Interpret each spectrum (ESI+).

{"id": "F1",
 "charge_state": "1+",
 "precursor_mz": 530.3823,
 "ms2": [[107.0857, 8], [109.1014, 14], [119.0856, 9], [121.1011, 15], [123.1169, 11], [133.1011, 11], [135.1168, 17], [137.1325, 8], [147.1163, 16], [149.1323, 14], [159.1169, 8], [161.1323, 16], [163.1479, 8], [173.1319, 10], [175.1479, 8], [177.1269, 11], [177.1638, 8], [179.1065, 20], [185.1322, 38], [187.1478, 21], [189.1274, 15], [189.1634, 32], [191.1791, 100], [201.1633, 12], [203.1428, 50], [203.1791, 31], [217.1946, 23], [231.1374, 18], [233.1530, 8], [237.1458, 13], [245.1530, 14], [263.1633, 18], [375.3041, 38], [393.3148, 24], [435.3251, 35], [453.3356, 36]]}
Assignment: Fragments with one fitting formula: 173.1319 C13H17+, 163.1479 C12H19+, 161.1323 C12H17+, 159.1169 C12H15+, 149.1323 C11H17+, 147.1163 C11H15+, 137.1325 C10H17+, 135.1168 C10H15+, 133.1011 C10H13+, 123.1169 C9H15+, 119.0856 C9H11+, 109.1014 C8H13+, 107.0857 C8H11+. Formula: undetermined. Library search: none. tR 413 s.

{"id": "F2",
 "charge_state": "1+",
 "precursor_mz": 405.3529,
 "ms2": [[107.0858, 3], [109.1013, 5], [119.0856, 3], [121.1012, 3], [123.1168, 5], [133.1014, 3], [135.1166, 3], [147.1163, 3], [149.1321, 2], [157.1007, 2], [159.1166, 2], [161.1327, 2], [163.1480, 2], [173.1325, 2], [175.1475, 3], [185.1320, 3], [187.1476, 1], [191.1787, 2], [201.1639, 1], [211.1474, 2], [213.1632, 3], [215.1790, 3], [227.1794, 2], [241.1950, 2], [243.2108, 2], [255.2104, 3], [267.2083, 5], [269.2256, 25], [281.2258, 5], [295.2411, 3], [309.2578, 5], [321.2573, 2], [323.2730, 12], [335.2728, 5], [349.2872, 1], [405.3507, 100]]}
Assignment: Fragments with one fitting formula: 173.1325 C13H17+, 163.1480 C12H19+, 161.1327 C12H17+, 159.1166 C12H15+, 157.1007 C12H13+, 149.1321 C11H17+, 147.1163 C11H15+, 135.1166 C10H15+, 133.1014 C10H13+, 123.1168 C9H15+, 119.0856 C9H11+, 109.1013 C8H13+, 107.0858 C8H11+. Formula: undetermined. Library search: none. tR 408 s.

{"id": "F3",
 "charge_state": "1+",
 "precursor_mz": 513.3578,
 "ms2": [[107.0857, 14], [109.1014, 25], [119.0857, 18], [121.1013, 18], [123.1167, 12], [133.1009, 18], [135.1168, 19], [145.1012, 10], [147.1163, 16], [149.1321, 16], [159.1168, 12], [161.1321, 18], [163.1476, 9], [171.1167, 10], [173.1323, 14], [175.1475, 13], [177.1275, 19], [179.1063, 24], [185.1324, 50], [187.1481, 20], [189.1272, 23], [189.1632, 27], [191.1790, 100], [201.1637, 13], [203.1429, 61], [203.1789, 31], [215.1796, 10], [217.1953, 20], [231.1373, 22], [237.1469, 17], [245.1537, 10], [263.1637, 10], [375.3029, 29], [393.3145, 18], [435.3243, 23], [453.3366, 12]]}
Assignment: Fragments with one fitting formula: 173.1323 C13H17+, 171.1167 C13H15+, 163.1476 C12H19+, 161.1321 C12H17+, 159.1168 C12H15+, 149.1321 C11H17+, 147.1163 C11H15+, 145.1012 C11H13+, 135.1168 C10H15+, 133.1009 C10H13+, 123.1167 C9H15+, 119.0857 C9H11+, 109.1014 C8H13+, 107.0857 C8H11+. Formula: undetermined. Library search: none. tR 413 s.

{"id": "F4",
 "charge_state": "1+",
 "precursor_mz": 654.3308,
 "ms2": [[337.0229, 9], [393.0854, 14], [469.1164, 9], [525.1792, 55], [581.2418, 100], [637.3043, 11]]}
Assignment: Formula: undetermined. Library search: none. tR 411 s.

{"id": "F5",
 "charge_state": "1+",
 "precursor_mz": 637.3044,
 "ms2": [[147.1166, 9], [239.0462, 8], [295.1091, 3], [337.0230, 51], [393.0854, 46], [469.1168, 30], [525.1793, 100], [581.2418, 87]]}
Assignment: Fragments with one fitting formula: 147.1166 C11H15+. Formula: undetermined. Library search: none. tR 410 s.

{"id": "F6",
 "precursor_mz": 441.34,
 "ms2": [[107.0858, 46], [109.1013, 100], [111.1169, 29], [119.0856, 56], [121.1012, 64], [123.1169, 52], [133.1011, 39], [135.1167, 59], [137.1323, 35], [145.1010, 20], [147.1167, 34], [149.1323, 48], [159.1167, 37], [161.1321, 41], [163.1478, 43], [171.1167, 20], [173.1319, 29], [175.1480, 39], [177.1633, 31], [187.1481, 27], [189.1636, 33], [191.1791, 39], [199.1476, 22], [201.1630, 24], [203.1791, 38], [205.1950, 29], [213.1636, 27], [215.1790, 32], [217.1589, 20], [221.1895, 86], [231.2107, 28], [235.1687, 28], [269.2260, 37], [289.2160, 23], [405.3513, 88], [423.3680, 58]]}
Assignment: Tentative composition C25H46NO5+. tR 410 s.

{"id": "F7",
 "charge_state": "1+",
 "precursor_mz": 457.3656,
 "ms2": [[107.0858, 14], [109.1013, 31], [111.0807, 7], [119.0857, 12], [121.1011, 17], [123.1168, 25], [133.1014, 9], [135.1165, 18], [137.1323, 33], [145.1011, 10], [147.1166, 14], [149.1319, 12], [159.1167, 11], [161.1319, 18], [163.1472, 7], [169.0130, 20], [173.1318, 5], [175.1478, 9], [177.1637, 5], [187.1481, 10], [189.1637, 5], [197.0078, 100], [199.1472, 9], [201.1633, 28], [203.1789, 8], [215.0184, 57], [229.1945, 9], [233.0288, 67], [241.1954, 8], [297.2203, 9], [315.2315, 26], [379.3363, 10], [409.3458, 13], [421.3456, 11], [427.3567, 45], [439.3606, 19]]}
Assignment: Fragments with one fitting formula: 163.1472 C12H19+, 161.1319 C12H17+, 159.1167 C12H15+, 149.1319 C11H17+, 147.1166 C11H15+, 145.1011 C11H13+, 137.1323 C10H17+, 135.1165 C10H15+, 133.1014 C10H13+, 123.1168 C9H15+, 119.0857 C9H11+, 111.0807 C7H11O+, 109.1013 C8H13+, 107.0858 C8H11+. Formula: undetermined. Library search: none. tR 408 s.

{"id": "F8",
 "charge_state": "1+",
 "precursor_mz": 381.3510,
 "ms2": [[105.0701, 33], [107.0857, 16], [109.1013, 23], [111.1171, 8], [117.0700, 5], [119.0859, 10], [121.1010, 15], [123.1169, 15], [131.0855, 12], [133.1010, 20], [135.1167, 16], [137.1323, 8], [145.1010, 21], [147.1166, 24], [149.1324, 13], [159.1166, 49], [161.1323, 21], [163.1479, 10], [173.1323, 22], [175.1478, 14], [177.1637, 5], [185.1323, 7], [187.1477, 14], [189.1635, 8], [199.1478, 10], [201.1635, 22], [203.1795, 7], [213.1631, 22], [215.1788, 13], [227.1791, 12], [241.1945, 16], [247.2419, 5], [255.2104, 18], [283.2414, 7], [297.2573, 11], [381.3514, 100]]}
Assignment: Fragments with one fitting formula: 173.1323 C13H17+, 163.1479 C12H19+, 161.1323 C12H17+, 159.1166 C12H15+, 149.1324 C11H17+, 147.1166 C11H15+, 145.1010 C11H13+, 137.1323 C10H17+, 135.1167 C10H15+, 133.1010 C10H13+, 131.0855 C10H11+, 123.1169 C9H15+, 119.0859 C9H11+, 117.0700 C9H9+, 111.1171 C8H15+, 109.1013 C8H13+, 107.0857 C8H11+, 105.0701 C8H9+. Formula: undetermined. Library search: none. tR 411 s.

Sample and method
The study covers: Homo sapiens, Felis catus
Instrument: qExactive
Method: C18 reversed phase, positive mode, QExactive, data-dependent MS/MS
Extract: 70% methanol swab extract
Study: Fermentation Festival Samples GNPS
